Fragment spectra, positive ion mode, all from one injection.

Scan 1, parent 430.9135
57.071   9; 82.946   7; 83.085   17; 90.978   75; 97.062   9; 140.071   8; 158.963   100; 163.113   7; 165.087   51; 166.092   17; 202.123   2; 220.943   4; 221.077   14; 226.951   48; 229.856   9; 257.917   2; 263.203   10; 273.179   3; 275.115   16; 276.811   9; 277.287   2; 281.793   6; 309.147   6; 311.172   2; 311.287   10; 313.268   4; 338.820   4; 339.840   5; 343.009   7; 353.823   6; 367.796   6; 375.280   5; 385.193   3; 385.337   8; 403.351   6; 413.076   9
By mass alone: 140.071 C7H10NO2+, 83.085 C6H11+.

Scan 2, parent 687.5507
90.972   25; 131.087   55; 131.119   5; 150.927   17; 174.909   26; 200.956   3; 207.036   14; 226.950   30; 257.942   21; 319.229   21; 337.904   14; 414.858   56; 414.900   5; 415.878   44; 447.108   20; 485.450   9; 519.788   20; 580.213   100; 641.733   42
Likely inorganic or metal-containing ion.

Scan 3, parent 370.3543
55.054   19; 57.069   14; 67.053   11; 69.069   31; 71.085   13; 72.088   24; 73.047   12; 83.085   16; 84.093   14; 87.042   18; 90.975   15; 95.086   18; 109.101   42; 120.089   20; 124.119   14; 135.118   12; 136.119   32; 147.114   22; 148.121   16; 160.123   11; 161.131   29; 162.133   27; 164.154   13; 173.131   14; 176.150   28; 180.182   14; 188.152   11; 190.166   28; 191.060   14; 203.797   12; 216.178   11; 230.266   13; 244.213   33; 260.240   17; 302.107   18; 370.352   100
By mass alone: 109.101 C8H13+, 95.086 C7H11+, 83.085 C6H11+, 71.085 C5H11+, 69.069 C5H9+, 57.069 C4H9+.

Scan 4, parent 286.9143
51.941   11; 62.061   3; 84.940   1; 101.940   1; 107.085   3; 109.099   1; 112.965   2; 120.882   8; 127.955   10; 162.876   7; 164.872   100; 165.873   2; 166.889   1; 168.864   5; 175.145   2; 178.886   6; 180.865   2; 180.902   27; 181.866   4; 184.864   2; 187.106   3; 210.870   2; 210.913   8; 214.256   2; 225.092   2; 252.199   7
Likely inorganic or metal-containing ion.

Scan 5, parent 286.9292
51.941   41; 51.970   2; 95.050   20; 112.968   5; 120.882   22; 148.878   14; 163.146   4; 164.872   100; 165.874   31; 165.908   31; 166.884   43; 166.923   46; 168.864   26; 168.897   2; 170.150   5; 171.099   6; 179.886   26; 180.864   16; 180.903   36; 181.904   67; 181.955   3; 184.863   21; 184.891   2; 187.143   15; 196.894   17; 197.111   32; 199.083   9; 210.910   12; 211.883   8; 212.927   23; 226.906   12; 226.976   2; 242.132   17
Likely inorganic or metal-containing ion.

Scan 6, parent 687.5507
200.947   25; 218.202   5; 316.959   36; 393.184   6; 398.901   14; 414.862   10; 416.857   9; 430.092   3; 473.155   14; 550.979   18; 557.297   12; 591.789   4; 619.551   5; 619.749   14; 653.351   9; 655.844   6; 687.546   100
Likely inorganic or metal-containing ion.

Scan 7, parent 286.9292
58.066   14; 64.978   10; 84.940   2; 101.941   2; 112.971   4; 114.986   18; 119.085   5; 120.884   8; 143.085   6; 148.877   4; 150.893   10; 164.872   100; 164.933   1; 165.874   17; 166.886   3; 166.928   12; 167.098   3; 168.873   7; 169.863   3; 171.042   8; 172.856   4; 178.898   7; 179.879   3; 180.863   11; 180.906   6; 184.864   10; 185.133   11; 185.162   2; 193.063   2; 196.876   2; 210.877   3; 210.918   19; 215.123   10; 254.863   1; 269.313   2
Likely inorganic or metal-containing ion.

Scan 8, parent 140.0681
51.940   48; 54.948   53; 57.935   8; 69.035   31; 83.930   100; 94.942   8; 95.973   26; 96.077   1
Likely inorganic or metal-containing ion.

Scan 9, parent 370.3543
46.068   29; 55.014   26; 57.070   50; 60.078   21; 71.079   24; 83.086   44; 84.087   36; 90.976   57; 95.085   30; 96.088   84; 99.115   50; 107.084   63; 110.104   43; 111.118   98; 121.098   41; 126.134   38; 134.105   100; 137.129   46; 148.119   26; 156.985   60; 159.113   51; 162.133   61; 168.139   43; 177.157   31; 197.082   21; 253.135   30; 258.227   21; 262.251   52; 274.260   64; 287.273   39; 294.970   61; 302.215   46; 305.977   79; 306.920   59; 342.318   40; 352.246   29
By mass alone: 83.086 C6H11+, 57.070 C4H9+.

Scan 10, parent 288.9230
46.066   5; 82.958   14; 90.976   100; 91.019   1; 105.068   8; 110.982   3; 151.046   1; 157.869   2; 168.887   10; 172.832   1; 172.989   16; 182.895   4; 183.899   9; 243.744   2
Likely inorganic or metal-containing ion.

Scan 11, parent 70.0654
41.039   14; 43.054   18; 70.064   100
Composition C4H8N+; not identified further.
Assigned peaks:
  m/z 70.064 C4H8N+ (precursor)
  m/z 43.054 C3H7+ loss of HCN
  m/z 41.039 C3H5+ loss of CH3N

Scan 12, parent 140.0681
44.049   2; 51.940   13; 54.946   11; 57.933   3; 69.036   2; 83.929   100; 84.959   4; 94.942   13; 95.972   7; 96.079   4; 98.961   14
Likely inorganic or metal-containing ion.

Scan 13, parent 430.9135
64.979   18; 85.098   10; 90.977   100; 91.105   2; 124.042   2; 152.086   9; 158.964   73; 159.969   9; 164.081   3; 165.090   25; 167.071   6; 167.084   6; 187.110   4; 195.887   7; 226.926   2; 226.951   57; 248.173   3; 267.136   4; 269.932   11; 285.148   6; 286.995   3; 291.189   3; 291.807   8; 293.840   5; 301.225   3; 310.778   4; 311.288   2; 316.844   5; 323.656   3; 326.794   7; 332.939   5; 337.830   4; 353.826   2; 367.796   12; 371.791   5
Likely inorganic or metal-containing ion.

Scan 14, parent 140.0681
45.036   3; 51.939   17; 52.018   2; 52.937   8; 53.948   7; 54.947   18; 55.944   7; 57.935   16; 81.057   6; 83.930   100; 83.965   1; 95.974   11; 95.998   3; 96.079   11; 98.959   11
Likely inorganic or metal-containing ion.

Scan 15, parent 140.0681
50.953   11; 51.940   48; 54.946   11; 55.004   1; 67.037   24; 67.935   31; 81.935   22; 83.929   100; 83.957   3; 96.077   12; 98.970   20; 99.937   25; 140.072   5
Likely inorganic or metal-containing ion.

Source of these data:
Species: Homo sapiens
Instrument: 6545 Q-TOF LC/MS
Title: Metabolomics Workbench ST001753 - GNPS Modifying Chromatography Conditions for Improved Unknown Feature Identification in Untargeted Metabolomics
